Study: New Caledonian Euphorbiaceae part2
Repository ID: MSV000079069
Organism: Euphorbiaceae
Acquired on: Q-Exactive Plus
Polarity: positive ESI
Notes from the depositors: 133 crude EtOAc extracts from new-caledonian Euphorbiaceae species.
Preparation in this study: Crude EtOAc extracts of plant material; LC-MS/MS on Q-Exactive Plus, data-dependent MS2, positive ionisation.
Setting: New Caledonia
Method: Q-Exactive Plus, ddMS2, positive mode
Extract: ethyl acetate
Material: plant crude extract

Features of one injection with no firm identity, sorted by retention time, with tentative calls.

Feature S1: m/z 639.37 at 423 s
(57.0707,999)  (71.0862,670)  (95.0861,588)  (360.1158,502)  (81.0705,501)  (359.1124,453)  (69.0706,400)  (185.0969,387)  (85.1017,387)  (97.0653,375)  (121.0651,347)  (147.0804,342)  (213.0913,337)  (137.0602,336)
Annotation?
Fragments with one fitting formula: 137.0602 C8H9O2+, 121.0651 C8H9O+, 97.0653 C6H9O+, 95.0861 C7H11+, 85.1017 C6H13+, 81.0705 C6H9+, 71.0862 C5H11+.

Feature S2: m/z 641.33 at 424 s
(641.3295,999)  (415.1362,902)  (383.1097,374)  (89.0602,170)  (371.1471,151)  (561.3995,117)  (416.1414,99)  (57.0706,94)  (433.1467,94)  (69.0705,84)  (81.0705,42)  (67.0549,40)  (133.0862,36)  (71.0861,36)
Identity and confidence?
Fragments with one fitting formula: 89.0602 C4H9O2+, 69.0705 C5H9+.

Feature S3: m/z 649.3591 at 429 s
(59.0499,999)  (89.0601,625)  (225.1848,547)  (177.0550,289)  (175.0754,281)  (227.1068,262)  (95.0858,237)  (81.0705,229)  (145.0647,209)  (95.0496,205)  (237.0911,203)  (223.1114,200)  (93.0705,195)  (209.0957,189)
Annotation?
Fragments with one fitting formula: 95.0858 C7H11+, 95.0496 C6H7O+, 93.0705 C7H9+, 89.0601 C4H9O2+, 81.0705 C6H9+.

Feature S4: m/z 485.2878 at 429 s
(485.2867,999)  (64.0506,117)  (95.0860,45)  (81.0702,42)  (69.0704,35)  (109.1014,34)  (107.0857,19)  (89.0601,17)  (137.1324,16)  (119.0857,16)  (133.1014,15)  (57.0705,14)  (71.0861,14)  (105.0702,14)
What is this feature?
Fragments with one fitting formula: 137.1324 C10H17+, 133.1014 C10H13+, 119.0857 C9H11+, 109.1014 C8H13+, 107.0857 C8H11+, 105.0702 C8H9+, 95.0860 C7H11+, 89.0601 C4H9O2+, 81.0702 C6H9+, 71.0861 C5H11+, 69.0704 C5H9+, 57.0705 C4H9+.

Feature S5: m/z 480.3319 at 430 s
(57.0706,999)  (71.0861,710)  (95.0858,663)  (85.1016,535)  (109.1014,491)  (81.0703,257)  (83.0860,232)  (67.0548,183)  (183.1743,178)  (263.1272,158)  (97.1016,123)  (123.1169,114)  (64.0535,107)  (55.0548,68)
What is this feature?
Fragments with one fitting formula: 123.1169 C9H15+, 109.1014 C8H13+, 97.1016 C7H13+, 95.0858 C7H11+, 85.1016 C6H13+, 83.0860 C6H11+, 81.0703 C6H9+, 71.0861 C5H11+, 67.0548 C5H7+, 57.0706 C4H9+, 55.0548 C4H7+.

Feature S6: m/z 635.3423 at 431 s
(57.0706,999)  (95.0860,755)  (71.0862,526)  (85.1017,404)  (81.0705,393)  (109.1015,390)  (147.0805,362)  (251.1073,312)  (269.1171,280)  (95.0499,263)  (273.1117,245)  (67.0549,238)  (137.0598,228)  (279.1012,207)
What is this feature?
Fragments with one fitting formula: 109.1015 C8H13+, 95.0860 C7H11+, 95.0499 C6H7O+, 85.1017 C6H13+, 81.0705 C6H9+, 71.0862 C5H11+, 67.0549 C5H7+.

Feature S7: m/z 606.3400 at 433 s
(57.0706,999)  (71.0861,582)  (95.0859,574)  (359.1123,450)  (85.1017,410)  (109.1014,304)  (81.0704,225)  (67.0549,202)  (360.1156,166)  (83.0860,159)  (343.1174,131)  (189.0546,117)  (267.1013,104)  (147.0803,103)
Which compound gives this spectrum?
Fragments with one fitting formula: 109.1014 C8H13+, 95.0859 C7H11+, 85.1017 C6H13+, 83.0860 C6H11+, 81.0704 C6H9+, 71.0861 C5H11+, 67.0549 C5H7+.

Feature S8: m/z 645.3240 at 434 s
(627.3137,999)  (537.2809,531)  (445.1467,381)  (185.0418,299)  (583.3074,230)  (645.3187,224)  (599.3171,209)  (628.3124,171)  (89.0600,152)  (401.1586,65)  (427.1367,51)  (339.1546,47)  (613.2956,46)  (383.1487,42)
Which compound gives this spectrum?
Fragments with one fitting formula: 89.0600 C4H9O2+.

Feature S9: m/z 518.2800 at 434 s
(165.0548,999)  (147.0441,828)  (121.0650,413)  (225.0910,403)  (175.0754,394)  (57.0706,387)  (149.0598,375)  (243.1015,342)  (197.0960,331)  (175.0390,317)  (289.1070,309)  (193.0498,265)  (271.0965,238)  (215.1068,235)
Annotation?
Fragments with one fitting formula: 121.0650 C8H9O+.

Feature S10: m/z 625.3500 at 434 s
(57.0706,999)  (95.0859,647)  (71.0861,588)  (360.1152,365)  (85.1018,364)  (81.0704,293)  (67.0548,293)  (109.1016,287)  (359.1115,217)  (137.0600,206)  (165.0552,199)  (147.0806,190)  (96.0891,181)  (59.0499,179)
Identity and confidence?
Tentative composition C33H51O11+. What was isolated is the M+2 isotope of that ion.

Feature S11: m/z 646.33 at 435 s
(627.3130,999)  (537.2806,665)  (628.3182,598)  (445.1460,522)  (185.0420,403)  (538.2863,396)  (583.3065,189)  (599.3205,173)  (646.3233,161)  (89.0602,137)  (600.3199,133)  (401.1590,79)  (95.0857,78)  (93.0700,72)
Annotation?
Fragments with one fitting formula: 95.0857 C7H11+, 93.0700 C7H9+, 89.0602 C4H9O2+.

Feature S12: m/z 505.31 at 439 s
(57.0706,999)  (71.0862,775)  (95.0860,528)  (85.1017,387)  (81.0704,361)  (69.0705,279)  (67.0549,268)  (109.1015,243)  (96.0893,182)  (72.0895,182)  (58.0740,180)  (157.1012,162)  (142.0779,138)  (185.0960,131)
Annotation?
Fragments with one fitting formula: 157.1012 C12H13+, 109.1015 C8H13+, 95.0860 C7H11+, 85.1017 C6H13+, 81.0704 C6H9+, 71.0862 C5H11+, 69.0705 C5H9+, 67.0549 C5H7+.

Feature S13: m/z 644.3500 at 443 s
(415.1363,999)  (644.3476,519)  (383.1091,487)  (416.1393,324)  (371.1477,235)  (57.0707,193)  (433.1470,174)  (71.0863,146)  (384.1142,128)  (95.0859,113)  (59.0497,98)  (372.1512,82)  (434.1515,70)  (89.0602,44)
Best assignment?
Fragments with one fitting formula: 95.0859 C7H11+, 59.0497 C3H7O+.

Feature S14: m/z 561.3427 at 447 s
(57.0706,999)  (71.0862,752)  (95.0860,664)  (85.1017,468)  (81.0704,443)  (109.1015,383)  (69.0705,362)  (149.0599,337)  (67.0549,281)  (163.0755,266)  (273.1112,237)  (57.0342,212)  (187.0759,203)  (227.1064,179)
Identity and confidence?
Fragments with one fitting formula: 109.1015 C8H13+, 95.0860 C7H11+, 85.1017 C6H13+, 81.0704 C6H9+, 71.0862 C5H11+, 69.0705 C5H9+, 67.0549 C5H7+, 57.0342 C3H5O+.

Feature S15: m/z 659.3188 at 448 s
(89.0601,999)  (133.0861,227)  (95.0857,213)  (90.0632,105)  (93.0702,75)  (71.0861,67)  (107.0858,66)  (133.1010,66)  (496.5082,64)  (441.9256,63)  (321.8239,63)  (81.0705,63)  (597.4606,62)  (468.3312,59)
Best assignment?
Fragments with one fitting formula: 133.1010 C10H13+, 133.0861 C6H13O3+, 107.0858 C8H11+, 95.0857 C7H11+, 93.0702 C7H9+, 89.0601 C4H9O2+, 81.0705 C6H9+, 71.0861 C5H11+.

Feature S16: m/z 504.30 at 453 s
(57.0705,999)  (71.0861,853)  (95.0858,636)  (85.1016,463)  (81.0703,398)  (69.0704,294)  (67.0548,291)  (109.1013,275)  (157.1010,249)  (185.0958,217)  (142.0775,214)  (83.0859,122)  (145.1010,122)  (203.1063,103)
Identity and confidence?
Fragments with one fitting formula: 157.1010 C12H13+, 145.1010 C11H13+, 109.1013 C8H13+, 95.0858 C7H11+, 85.1016 C6H13+, 83.0859 C6H11+, 81.0703 C6H9+, 71.0861 C5H11+, 69.0704 C5H9+, 67.0548 C5H7+, 57.0705 C4H9+.

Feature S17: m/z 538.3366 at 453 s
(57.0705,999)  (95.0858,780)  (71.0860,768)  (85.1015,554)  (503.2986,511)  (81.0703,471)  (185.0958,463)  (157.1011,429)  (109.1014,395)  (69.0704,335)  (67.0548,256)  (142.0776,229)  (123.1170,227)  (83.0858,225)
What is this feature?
Fragments with one fitting formula: 157.1011 C12H13+, 123.1170 C9H15+, 109.1014 C8H13+, 95.0858 C7H11+, 85.1015 C6H13+, 83.0858 C6H11+, 81.0703 C6H9+, 71.0860 C5H11+, 69.0704 C5H9+, 67.0548 C5H7+, 57.0705 C4H9+.

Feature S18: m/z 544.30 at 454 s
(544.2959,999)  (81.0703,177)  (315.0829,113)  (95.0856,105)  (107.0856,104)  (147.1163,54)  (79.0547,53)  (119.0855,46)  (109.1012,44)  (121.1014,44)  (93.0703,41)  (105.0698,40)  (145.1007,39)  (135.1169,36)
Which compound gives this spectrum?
Fragments with one fitting formula: 135.1169 C10H15+, 121.1014 C9H13+, 119.0855 C9H11+, 109.1012 C8H13+, 107.0856 C8H11+, 105.0698 C8H9+, 95.0856 C7H11+, 93.0703 C7H9+, 81.0703 C6H9+, 79.0547 C6H7+.

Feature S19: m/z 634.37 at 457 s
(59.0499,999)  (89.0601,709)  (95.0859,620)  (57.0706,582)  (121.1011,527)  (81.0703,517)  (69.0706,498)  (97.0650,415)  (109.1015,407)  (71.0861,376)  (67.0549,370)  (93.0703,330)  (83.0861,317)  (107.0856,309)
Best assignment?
Fragments with one fitting formula: 121.1011 C9H13+, 109.1015 C8H13+, 107.0856 C8H11+, 97.0650 C6H9O+, 95.0859 C7H11+, 93.0703 C7H9+, 89.0601 C4H9O2+, 83.0861 C6H11+, 81.0703 C6H9+, 71.0861 C5H11+, 69.0706 C5H9+, 67.0549 C5H7+, 57.0706 C4H9+.

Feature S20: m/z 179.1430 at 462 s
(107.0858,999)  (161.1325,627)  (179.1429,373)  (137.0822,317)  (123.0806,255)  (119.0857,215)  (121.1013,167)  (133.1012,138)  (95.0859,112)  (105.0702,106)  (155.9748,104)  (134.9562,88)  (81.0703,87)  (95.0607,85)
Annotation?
Fragments with one fitting formula: 161.1325 C12H17+, 133.1012 C10H13+, 123.0806 C8H11O+, 121.1013 C9H13+, 119.0857 C9H11+, 107.0858 C8H11+, 105.0702 C8H9+, 95.0859 C7H11+, 81.0703 C6H9+.

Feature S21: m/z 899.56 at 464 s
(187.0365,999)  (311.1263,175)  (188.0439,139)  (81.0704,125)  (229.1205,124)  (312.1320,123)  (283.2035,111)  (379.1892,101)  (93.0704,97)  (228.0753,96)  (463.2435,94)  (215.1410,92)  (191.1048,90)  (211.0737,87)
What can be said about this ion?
Fragments with one fitting formula: 93.0704 C7H9+, 81.0704 C6H9+.

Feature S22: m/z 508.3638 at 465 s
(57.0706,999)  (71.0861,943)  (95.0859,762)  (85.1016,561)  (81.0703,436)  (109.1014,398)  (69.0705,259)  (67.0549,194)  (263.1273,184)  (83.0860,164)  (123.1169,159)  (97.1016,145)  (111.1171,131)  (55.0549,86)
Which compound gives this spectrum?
Fragments with one fitting formula: 123.1169 C9H15+, 111.1171 C8H15+, 109.1014 C8H13+, 97.1016 C7H13+, 95.0859 C7H11+, 85.1016 C6H13+, 83.0860 C6H11+, 81.0703 C6H9+, 71.0861 C5H11+, 69.0705 C5H9+, 67.0549 C5H7+, 57.0706 C4H9+, 55.0549 C4H7+.

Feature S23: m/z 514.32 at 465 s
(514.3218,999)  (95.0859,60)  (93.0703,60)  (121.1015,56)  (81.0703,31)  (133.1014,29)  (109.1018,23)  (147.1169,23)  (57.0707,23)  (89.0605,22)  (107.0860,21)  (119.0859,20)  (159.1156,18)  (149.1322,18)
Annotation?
Fragments with one fitting formula: 149.1322 C11H17+, 147.1169 C11H15+, 133.1014 C10H13+, 121.1015 C9H13+, 119.0859 C9H11+, 109.1018 C8H13+, 107.0860 C8H11+, 95.0859 C7H11+, 93.0703 C7H9+, 89.0605 C4H9O2+, 81.0703 C6H9+.

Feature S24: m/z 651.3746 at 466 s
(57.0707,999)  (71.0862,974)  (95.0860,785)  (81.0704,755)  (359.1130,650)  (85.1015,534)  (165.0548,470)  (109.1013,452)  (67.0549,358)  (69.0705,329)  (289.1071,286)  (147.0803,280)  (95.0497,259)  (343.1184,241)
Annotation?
Fragments with one fitting formula: 109.1013 C8H13+, 95.0860 C7H11+, 95.0497 C6H7O+, 85.1015 C6H13+, 81.0704 C6H9+, 71.0862 C5H11+, 69.0705 C5H9+, 67.0549 C5H7+.

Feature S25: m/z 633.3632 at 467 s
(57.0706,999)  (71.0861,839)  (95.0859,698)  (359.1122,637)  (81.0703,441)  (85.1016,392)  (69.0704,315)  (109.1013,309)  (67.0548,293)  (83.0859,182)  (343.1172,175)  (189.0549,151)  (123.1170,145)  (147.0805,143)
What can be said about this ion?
Fragments with one fitting formula: 123.1170 C9H15+, 109.1013 C8H13+, 95.0859 C7H11+, 85.1016 C6H13+, 83.0859 C6H11+, 81.0703 C6H9+, 71.0861 C5H11+, 69.0704 C5H9+, 67.0548 C5H7+, 57.0706 C4H9+.

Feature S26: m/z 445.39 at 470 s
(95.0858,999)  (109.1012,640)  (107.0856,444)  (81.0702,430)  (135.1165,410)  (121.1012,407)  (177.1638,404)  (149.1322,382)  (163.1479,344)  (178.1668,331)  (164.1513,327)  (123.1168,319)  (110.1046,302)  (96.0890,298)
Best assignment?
Fragments with one fitting formula: 163.1479 C12H19+, 149.1322 C11H17+, 135.1165 C10H15+, 123.1168 C9H15+, 121.1012 C9H13+, 109.1012 C8H13+, 107.0856 C8H11+, 95.0858 C7H11+, 81.0702 C6H9+.

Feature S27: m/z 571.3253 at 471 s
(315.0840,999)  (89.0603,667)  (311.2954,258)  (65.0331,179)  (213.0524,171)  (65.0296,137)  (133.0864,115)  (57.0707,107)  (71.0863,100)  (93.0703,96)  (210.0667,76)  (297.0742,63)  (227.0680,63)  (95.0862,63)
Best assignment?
Fragments with one fitting formula: 133.0864 C6H13O3+, 95.0862 C7H11+, 93.0703 C7H9+, 89.0603 C4H9O2+.

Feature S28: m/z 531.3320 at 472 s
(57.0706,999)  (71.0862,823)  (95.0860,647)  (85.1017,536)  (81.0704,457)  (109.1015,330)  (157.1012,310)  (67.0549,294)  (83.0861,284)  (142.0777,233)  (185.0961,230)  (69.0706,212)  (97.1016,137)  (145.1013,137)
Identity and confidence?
Fragments with one fitting formula: 157.1012 C12H13+, 145.1013 C11H13+, 109.1015 C8H13+, 97.1016 C7H13+, 95.0860 C7H11+, 85.1017 C6H13+, 83.0861 C6H11+, 81.0704 C6H9+, 71.0862 C5H11+, 69.0706 C5H9+, 67.0549 C5H7+.

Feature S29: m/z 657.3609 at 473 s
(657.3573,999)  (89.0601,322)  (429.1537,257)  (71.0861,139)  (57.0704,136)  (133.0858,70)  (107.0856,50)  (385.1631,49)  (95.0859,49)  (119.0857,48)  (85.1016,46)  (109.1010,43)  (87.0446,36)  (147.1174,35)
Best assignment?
Fragments with one fitting formula: 147.1174 C11H15+, 133.0858 C6H13O3+, 119.0857 C9H11+, 109.1010 C8H13+, 107.0856 C8H11+, 95.0859 C7H11+, 89.0601 C4H9O2+, 87.0446 C4H7O2+, 85.1016 C6H13+, 71.0861 C5H11+, 57.0704 C4H9+.
